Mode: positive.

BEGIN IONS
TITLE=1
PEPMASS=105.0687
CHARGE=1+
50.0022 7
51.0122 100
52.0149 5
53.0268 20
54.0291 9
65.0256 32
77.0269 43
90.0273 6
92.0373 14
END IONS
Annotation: Best ion formula, uncertain: C8H9+. Much of the strong signal is not assigned to this ion. RT 2.0 min.

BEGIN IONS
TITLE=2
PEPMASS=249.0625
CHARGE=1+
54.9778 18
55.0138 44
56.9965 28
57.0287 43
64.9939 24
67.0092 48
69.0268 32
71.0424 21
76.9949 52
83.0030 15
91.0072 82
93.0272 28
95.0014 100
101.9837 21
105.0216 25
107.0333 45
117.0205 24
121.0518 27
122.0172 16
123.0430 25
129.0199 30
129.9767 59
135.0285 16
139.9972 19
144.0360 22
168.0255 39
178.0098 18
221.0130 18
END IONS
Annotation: Best ion formula, uncertain: C15H9N2O2+. A better scan would help confirm this. Much of the strong signal is not assigned to this ion. RT 1.9 min.

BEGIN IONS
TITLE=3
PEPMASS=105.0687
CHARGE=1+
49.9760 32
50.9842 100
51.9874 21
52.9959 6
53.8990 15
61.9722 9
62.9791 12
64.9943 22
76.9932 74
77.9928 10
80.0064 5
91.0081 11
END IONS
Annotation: Best ion formula, uncertain: C8H9+. A better scan would help confirm this. Much of the strong signal is not assigned to this ion. RT 2.0 min.

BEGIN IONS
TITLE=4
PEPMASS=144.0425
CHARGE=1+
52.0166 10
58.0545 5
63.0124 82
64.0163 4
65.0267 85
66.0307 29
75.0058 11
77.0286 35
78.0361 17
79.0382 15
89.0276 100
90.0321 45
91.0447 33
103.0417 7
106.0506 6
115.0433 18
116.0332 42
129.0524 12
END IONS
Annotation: Best ion formula, uncertain: C9H6NO+. A better scan would help confirm this. Much of the strong signal is not assigned to this ion. RT 1.8 min.

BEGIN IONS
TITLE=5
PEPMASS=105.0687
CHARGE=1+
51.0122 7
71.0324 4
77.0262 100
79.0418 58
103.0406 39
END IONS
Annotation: Best ion formula, uncertain: C8H9+. A better scan would help confirm this. RT 2.0 min.

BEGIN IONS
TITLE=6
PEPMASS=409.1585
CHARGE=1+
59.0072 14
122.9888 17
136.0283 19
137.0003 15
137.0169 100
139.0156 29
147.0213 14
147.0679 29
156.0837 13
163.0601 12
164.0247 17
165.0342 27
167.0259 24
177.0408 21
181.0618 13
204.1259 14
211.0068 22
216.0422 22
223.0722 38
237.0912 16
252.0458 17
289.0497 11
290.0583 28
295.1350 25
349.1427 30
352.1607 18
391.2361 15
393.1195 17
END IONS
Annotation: Best ion formula, uncertain: C22H26NaO6+. A better scan would help confirm this. RT 2.0 min.

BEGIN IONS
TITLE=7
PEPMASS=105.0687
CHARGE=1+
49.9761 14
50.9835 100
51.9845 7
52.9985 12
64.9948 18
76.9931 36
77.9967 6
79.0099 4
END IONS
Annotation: Composition C8H9+; not identified further. A better scan would help confirm this. Much of the strong signal is not assigned to this ion. RT 1.9 min.

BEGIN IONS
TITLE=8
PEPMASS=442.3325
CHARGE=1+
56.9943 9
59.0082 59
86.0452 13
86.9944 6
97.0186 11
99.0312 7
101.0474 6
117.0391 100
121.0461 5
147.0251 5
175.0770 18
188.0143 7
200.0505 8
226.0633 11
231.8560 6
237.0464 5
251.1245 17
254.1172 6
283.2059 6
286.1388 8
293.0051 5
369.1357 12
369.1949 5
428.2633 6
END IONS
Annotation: Best ion formula, uncertain: C21H48NO8+. A better scan would help confirm this. RT 1.7 min.

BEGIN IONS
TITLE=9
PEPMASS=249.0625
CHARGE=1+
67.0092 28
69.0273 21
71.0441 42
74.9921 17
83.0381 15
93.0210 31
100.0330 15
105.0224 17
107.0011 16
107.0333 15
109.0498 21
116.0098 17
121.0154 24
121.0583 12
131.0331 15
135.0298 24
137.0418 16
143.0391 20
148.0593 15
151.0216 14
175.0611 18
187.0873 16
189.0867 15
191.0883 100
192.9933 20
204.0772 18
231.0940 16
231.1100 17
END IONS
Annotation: Best ion formula, uncertain: C15H9N2O2+. A better scan would help confirm this. Much of the strong signal is not assigned to this ion. RT 1.9 min.

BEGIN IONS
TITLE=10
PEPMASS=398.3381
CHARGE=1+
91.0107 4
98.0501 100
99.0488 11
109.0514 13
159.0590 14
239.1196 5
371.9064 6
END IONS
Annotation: Best ion formula, uncertain: C27H44NO+. A better scan would help confirm this. RT 1.9 min.

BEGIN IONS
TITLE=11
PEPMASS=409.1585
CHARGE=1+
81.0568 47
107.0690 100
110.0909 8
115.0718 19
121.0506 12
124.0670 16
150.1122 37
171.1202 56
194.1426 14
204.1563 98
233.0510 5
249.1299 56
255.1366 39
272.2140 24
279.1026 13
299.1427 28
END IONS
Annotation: Best ion formula, uncertain: C22H26NaO6+. A better scan would help confirm this. Much of the strong signal is not assigned to this ion. RT 2.0 min.

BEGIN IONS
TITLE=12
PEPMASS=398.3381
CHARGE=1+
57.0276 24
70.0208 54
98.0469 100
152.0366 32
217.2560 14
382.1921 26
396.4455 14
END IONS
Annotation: Composition C27H44NO+; not identified further. A better scan would help confirm this. RT 1.9 min.

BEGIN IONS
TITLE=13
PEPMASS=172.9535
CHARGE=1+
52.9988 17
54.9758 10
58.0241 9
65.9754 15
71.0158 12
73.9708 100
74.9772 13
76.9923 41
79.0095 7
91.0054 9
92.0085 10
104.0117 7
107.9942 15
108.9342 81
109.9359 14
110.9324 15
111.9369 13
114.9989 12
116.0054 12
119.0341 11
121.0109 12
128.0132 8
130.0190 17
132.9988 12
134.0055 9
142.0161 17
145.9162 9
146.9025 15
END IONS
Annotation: Reads as inorganic or metal-containing ion. A better scan would help confirm this. RT 1.9 min.

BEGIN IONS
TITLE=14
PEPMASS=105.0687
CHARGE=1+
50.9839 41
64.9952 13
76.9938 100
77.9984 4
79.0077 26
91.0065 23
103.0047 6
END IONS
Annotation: Best ion formula, uncertain: C8H9+. A better scan would help confirm this. Much of the strong signal is not assigned to this ion. RT 2.0 min.

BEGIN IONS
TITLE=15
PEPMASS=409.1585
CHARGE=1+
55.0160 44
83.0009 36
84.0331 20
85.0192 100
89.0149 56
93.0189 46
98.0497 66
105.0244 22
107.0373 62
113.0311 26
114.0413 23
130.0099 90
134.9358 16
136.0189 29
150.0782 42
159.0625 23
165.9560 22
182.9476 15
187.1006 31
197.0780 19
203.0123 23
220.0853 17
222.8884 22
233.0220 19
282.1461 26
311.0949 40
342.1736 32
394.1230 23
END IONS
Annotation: Best ion formula, uncertain: C22H26NaO6+. A better scan would help confirm this. Much of the strong signal is not assigned to this ion. RT 2.0 min.

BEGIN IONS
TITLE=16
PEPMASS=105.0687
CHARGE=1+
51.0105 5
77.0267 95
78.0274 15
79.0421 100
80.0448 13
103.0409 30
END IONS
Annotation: Best ion formula, uncertain: C8H9+. A better scan would help confirm this. RT 2.0 min.

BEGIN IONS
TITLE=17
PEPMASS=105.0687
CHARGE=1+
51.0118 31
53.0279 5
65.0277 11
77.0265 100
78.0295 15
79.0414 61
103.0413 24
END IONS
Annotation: Best ion formula, uncertain: C8H9+. A better scan would help confirm this. Much of the strong signal is not assigned to this ion. RT 2.0 min.

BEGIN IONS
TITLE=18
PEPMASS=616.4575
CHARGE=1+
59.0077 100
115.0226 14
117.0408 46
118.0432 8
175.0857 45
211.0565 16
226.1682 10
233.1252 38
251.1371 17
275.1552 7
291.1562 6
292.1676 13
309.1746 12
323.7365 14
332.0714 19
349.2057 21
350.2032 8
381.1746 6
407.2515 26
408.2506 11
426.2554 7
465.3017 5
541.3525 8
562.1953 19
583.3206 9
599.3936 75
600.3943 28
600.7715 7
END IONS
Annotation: Composition C30H66NO11+; not identified further. A better scan would help confirm this. RT 2.0 min.

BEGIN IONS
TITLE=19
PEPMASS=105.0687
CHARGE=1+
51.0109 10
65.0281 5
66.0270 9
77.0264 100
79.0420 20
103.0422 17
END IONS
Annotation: Best ion formula, uncertain: C8H9+. A better scan would help confirm this. Much of the strong signal is not assigned to this ion. RT 2.0 min.

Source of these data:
Species: Antarctic bacteria
Acquired on: Agilent QTOF
Sample metadata: treatment: untreated control; medium: GYA
Project: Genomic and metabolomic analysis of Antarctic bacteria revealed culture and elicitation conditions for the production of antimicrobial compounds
Tags: Metabolome, Antarctic, Bacteria
